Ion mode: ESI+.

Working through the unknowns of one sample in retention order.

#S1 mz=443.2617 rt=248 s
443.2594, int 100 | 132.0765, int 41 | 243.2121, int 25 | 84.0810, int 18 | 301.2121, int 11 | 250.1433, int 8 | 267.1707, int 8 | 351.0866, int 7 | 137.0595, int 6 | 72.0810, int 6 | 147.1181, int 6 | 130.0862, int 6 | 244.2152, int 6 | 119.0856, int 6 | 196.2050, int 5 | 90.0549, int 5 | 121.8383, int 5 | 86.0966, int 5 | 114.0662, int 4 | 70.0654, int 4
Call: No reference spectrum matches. No confident formula. Fragments with one fitting formula: 119.0856 C9H11+, 90.0549 C3H8NO2+, 86.0966 C5H12N+, 84.0810 C5H10N+, 72.0810 C4H10N+, 70.0654 C4H8N+. Possible markers: 84.0810 (lysine or pipecolate immonium).

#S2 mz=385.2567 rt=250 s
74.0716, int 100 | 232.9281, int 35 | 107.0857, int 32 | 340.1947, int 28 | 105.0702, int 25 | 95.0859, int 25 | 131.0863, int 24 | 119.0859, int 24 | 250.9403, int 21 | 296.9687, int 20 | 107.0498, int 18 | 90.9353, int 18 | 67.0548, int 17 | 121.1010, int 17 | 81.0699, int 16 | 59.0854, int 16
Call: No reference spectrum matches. No confident formula. Fragments with one fitting formula: 131.0863 C10H11+, 121.1010 C9H13+, 119.0859 C9H11+, 107.0857 C8H11+, 107.0498 C7H7O+, 105.0702 C8H9+, 95.0859 C7H11+, 81.0699 C6H9+, 74.0716 C2H8N3+, 67.0548 C5H7+, 59.0854 C4H11+.

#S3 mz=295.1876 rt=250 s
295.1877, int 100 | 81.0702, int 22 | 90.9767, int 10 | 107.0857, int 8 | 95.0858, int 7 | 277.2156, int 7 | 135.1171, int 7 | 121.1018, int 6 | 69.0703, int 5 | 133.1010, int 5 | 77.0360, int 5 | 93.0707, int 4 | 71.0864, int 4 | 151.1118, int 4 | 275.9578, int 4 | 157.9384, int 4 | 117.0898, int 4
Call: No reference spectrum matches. No confident formula. Fragments with one fitting formula: 95.0858 C7H11+, 93.0707 C7H9+, 81.0702 C6H9+, 71.0864 C5H11+, 69.0703 C5H9+.

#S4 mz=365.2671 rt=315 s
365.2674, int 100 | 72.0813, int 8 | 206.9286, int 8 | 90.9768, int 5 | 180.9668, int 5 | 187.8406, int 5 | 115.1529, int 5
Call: Tentative composition C20H38NaO4+. Another ion of the same compound would help confirm this.

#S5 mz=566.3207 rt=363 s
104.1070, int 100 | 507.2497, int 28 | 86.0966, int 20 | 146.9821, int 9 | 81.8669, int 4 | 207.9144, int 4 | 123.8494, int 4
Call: Tentatively the lipid LPC 20:4 (C28H50NO7P, [M+Na]+).
Annotated peaks: 86.0966 C5H12N+; 104.1070 C5H14NO+; 146.9821 C2H5NaO4P+; 507.2497 C25H41NaO7P+ (C3H9N lost)

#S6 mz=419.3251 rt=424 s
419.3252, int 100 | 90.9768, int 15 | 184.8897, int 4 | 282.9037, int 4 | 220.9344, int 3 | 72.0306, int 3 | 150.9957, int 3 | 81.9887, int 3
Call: Composition C23H44N2NaO3+; not identified further. Another ion of the same compound would help confirm this.

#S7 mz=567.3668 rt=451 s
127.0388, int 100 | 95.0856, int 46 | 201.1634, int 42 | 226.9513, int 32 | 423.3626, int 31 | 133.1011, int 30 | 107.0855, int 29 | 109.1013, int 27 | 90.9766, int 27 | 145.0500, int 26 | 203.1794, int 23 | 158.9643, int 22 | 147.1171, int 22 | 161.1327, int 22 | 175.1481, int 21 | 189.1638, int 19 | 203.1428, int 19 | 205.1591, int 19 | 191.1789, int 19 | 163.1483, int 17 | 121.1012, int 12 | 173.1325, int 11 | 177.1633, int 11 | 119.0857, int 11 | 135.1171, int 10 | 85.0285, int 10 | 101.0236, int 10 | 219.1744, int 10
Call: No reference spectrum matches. Formula candidates: C35H51O6+ (85% of fragment height). Fragments with one fitting formula: 173.1325 C13H17+, 163.1483 C12H19+, 161.1327 C12H17+, 147.1171 C11H15+, 135.1171 C10H15+, 133.1011 C10H13+, 121.1012 C9H13+, 119.0857 C9H11+, 109.1013 C8H13+, 107.0855 C8H11+, 101.0236 C4H5O3+, 95.0856 C7H11+, 85.0285 C4H5O2+.
